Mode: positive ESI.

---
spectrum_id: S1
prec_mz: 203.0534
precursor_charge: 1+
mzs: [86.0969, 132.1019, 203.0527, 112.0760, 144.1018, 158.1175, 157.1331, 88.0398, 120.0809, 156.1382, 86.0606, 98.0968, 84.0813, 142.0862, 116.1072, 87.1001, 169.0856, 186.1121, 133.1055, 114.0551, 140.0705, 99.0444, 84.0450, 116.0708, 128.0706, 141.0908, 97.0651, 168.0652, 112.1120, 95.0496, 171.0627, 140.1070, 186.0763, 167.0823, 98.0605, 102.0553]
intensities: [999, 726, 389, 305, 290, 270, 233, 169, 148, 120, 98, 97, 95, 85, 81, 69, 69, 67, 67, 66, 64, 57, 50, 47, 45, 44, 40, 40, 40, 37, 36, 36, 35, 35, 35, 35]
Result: Tentative composition C7H8N4NaO2+. Another ion of the same compound would help confirm this. Much of the strong signal is not assigned to this ion. tR 0.5 min.

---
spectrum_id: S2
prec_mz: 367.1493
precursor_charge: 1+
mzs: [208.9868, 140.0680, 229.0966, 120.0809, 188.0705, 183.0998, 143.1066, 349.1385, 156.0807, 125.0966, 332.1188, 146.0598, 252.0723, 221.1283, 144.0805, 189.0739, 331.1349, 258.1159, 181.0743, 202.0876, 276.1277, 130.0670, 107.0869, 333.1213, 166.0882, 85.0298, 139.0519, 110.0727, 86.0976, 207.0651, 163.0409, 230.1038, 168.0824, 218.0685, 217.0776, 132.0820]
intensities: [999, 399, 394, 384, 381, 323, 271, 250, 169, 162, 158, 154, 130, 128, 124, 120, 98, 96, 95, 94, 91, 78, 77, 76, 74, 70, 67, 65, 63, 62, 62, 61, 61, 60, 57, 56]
label: [null, null, "C13H13N2O2+", "C8H10N+", "C11H10NO2+", null, "C8H15O2+", "C17H21N2O6+", "C11H10N+", "C8H13O+", null, "C9H8NO+", null, "C12H17N2O2+", "C10H10N+", null, null, null, null, null, null, null, null, null, null, null, null, null, null, "C11H11O4+", null, null, null, null, null, null]
Result: C17H23N2O7+; most likely C17H22N2O7 as [M+H]+. No structure assigned. Estimated probability 0.79. tR 1.0 min.
Chance of each structure for C17H22N2O7 [M+H]+: 1-beta-D-Glucopyranosyl-L-tryptophan, NC(Cc1cn(C2OC(CO)C(O)C(O)C2O)c2ccccc12)C(=O)O: 16%; none of these: 84%

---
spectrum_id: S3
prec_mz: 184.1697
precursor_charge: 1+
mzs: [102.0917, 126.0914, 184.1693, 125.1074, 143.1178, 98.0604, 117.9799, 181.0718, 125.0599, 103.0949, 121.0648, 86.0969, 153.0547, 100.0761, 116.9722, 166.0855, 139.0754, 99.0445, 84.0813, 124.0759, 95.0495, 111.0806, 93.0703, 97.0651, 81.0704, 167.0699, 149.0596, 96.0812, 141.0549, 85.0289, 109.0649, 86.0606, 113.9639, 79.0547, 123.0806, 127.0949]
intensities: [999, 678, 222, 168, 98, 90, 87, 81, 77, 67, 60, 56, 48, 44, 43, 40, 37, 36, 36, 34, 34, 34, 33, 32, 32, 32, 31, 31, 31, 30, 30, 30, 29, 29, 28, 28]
label: ["C5H12NO+", "C7H12NO+", "C11H22NO+ precursor", null, null, "C5H8NO+", null, null, null, null, null, "C5H12N+", null, "C5H10NO+", null, null, null, null, null, null, null, null, null, null, null, null, null, null, null, null, null, null, null, null, null, null]
Result: C11H22NO+; most likely C11H21NO as [M+H]+. No structure assigned. Estimated probability 0.74. tR 0.7 min.

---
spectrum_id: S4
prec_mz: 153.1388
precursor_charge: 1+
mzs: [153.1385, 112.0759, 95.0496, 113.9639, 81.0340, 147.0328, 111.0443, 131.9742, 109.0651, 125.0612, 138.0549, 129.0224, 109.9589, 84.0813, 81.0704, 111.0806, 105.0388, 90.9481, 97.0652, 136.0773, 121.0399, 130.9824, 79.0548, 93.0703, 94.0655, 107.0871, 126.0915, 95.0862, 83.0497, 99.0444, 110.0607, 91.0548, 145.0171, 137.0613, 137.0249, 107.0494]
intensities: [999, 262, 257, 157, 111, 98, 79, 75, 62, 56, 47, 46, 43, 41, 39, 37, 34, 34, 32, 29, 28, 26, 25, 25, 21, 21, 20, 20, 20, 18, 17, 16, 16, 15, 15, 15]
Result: Tentative composition C9H17N2+. Another ion of the same compound would help confirm this. tR 0.5 min.

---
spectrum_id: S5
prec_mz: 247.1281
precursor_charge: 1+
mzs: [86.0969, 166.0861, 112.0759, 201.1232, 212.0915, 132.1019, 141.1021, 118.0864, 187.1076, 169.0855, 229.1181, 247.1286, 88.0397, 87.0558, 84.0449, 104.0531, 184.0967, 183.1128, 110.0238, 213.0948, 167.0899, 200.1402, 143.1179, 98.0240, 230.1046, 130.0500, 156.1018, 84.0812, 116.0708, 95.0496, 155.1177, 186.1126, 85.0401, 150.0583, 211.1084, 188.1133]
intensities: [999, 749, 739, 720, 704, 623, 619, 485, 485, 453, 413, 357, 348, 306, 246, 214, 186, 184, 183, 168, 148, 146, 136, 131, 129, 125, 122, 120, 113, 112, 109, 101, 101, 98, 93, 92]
label: ["C5H12N+", "C9H12NO2+", "C6H10NO+", "C9H17N2O3+", "C10H14NO4+", "C6H14NO2+", "C7H13N2O+", "C5H12NO2+", "C8H15N2O3+", "C9H13O3+", "C10H17N2O4+", "C10H19N2O5+ precursor", "C3H6NO2+", "C3H7N2O+", "C4H6NO+", null, "C9H14NO3+", "C9H15N2O2+", "C5H4NO2+", null, null, null, "C7H15N2O+", "C4H4NO2+", null, "C5H8NO3+", "C8H14NO2+", "C5H10N+", "C5H10NO2+", "C6H7O+", "C8H15N2O+", "C9H16NO3+", "C3H5N2O+", null, "C10H15N2O3+", null]
Result: C10H19N2O5+; most likely C10H18N2O5 as [M+H]+. No structure assigned. Class: Carboxylic acids and derivatives. Estimated probability 0.95. tR 0.6 min.
Chance of each structure for C10H18N2O5 [M+H]+: aspartylleucine, CC(C)CC(NC(=O)C(N)CC(=O)O)C(=O)O: 30%; Asp-Ile, CCC(C)C(NC(=O)C(N)CC(=O)O)C(=O)O: 23%; none of these: 47%

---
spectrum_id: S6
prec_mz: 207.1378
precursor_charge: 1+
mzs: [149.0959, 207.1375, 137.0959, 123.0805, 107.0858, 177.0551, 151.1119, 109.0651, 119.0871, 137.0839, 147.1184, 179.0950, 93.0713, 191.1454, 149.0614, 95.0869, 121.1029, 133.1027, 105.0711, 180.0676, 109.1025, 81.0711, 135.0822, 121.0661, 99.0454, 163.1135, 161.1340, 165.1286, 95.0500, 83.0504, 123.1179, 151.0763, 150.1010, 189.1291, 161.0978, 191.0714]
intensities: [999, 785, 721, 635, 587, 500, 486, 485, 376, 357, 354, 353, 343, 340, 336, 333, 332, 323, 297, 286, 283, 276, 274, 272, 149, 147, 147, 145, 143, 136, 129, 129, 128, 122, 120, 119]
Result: C13H19O2+; most likely C13H18O2 as [M+H]+. No structure assigned. tR 0.2 min.

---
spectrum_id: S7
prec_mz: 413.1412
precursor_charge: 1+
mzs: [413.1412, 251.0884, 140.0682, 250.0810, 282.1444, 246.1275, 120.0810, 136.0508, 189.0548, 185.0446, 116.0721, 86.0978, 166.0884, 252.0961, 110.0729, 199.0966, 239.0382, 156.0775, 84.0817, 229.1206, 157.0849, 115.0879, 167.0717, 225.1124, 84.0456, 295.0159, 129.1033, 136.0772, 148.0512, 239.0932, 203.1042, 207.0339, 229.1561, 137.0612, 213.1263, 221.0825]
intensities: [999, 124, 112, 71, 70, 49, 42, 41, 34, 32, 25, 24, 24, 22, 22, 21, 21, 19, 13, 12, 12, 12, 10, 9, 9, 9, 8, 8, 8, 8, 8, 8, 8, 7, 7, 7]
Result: Precursor loses C6H10O5 to 251.0884. Low-mass fragments fit 120.0810 C8H10N+. Often a marker: 120.0810 (phenylalanine immonium); isomers are possible. tR 0.7 min.

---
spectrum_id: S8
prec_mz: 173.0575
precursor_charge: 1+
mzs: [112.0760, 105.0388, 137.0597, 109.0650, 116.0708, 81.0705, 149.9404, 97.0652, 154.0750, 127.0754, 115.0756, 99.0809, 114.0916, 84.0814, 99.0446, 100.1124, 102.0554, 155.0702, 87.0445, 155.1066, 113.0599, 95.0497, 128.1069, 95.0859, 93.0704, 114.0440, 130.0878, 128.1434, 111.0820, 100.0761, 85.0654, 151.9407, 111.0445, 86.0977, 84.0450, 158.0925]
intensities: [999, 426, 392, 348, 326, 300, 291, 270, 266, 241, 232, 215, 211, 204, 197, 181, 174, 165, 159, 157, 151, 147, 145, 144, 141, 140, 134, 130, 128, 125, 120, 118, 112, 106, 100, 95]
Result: Low-mass fragments fit 111.0445 C6H7O2+, 109.0650 C7H9O+, 102.0554 C4H8NO2+, 99.0446 C5H7O2+, 97.0652 C6H9O+, 95.0497 C6H7O+, 93.0704 C7H9+, 87.0445 C4H7O2+, 85.0654 C5H9O+, 84.0814 C5H10N+, 84.0450 C4H6NO+, 81.0705 C6H9+. Often a marker: 84.0814 (lysine or pipecolate immonium); isomers are possible. tR 0.8 min.

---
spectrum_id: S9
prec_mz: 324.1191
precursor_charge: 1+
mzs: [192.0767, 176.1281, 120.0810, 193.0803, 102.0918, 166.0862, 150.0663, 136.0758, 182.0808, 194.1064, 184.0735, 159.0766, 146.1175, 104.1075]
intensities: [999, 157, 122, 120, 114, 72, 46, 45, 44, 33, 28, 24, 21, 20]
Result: Precursor loses C5H8O4 to 192.0767. Formula candidates: C14H18N3O6+, score 0.57. The first would be C14H17N3O6 as [M+H]+. If C14H18N3O6+: fragment formulas: 192.0767 C9H10N3O2+, 182.0808 C9H12NO3+, 166.0862 C9H12NO2+, 150.0663 C7H8N3O+, 136.0758 C8H10NO+, 120.0810 C8H10N+, 102.0918 C5H12NO+. tR 0.6 min.

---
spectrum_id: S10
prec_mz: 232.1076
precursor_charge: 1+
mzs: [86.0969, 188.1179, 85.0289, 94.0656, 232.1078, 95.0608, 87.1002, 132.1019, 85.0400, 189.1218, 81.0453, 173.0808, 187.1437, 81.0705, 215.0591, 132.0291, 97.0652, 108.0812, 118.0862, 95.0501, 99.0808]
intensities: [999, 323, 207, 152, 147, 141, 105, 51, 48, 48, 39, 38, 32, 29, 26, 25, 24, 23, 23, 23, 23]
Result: Tentative composition C12H14N3O2+. The call may need more than this one scan. tR 0.8 min.

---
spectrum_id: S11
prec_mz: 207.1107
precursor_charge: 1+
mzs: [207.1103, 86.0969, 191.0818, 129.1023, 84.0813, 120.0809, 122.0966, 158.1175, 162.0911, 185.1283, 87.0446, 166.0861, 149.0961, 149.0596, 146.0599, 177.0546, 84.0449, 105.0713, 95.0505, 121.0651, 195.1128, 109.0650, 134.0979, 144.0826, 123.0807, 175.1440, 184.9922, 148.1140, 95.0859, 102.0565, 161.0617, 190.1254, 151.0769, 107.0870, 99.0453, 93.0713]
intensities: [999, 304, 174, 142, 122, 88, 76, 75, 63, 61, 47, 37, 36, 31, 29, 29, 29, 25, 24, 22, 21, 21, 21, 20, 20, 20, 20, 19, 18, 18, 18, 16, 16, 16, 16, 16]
label: ["C9H16N2NaO2+ precursor", "C5H12N+", null, "C6H13N2O+", "C5H10N+", "C8H10N+", "C8H12N+", "C8H16NO2+", null, null, "C4H7O2+", "C9H12NO2+", null, null, null, null, "C4H6NO+", null, null, "C8H9O+", null, "C7H9O+", null, null, null, null, null, null, "C7H11+", null, null, null, null, null, null, null]
Result: C9H16N2NaO2+; most likely C9H16N2O2 as [M+Na]+. No structure assigned. Another ion of the same compound would help confirm this. Estimated probability 0.76. tR 0.8 min.

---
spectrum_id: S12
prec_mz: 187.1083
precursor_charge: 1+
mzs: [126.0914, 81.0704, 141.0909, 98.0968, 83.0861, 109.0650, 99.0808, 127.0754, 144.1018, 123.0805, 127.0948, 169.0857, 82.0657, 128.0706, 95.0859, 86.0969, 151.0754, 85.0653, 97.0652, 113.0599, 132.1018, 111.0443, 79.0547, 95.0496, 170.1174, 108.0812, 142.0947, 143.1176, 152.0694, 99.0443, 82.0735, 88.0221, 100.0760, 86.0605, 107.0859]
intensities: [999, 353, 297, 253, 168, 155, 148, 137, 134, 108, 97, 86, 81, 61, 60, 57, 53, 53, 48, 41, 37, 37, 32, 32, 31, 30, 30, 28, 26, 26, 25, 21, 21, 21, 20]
label: ["C7H12NO+", "C6H9+", null, "C6H12N+", "C6H11+", "C7H9O+", "C6H11O+", "C7H11O2+", "C7H14NO2+", null, null, null, "C5H8N+", "C6H10NO2+", "C7H11+", "C5H12N+", null, "C5H9O+", "C6H9O+", "C6H9O2+", null, null, null, null, null, null, null, null, null, null, null, null, null, null, null]
Result: C8H15N2O3+; most likely C8H14N2O3 as [M+H]+. No structure assigned. Estimated probability 0.80. tR 0.9 min.

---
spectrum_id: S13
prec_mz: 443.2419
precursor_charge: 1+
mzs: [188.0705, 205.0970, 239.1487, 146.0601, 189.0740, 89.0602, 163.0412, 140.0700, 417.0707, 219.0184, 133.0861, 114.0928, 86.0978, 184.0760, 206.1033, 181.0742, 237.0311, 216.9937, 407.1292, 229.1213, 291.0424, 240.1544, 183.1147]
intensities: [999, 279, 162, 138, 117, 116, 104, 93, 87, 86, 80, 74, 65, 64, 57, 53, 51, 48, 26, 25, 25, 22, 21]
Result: Low-mass fragments fit 133.0861 C6H13O3+, 89.0602 C4H9O2+. tR 1.1 min.

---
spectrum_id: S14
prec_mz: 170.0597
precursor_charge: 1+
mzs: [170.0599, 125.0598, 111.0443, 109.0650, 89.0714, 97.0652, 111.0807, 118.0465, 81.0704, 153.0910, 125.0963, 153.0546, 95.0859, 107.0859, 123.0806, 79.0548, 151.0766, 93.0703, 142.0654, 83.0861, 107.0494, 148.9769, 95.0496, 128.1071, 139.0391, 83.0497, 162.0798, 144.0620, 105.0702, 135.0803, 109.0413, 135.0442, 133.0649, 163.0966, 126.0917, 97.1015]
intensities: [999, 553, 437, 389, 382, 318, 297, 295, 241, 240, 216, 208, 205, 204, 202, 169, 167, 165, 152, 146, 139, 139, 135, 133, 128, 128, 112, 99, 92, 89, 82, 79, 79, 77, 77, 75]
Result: Ion formula C11H8NO+; adduct and structure open. Another ion of the same compound would help confirm this. Much of the strong signal is not assigned to this ion. tR 1.0 min.

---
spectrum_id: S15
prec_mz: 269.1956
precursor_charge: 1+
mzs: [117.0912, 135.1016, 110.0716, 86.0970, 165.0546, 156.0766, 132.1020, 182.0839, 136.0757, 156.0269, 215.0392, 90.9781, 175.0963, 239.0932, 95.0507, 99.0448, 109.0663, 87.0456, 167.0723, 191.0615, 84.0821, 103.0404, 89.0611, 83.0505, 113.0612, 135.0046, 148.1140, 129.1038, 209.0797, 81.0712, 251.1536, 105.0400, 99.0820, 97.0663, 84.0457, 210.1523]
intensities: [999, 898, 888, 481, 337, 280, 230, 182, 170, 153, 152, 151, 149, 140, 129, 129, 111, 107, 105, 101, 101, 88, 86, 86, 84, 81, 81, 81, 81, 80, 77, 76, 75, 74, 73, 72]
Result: Possibly a dimer of the ion at 135.1016. Low-mass fragments fit 156.0766 C6H10N3O2+, 136.0757 C8H10NO+, 135.1016 C6H15O3+, 132.1020 C6H14NO2+, 86.0970 C5H12N+. Often a marker: 136.0757 (tyrosine immonium), 86.0970 (leucine or isoleucine immonium); isomers are possible. tR 0.7 min.

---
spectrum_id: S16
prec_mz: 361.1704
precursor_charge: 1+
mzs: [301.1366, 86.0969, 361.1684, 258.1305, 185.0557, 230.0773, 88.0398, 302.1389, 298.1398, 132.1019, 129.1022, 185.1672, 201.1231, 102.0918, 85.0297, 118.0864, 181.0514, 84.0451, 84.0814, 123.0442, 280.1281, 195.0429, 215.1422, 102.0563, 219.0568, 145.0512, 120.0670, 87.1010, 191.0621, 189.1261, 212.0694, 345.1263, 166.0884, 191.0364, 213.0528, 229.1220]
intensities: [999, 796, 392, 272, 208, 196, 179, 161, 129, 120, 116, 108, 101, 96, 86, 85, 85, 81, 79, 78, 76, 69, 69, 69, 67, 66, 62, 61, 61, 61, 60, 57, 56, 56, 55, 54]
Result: Low-mass fragments fit 132.1019 C6H14NO2+, 129.1022 C6H13N2O+, 123.0442 C7H7O2+, 118.0864 C5H12NO2+, 102.0918 C5H12NO+, 88.0398 C3H6NO2+, 86.0969 C5H12N+, 84.0814 C5H10N+, 84.0451 C4H6NO+. Often a marker: 86.0969 (leucine or isoleucine immonium); isomers are possible. tR 0.8 min.

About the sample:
Source: Homo sapiens
Instrument: Q Exactive
Material: skin swab
Title: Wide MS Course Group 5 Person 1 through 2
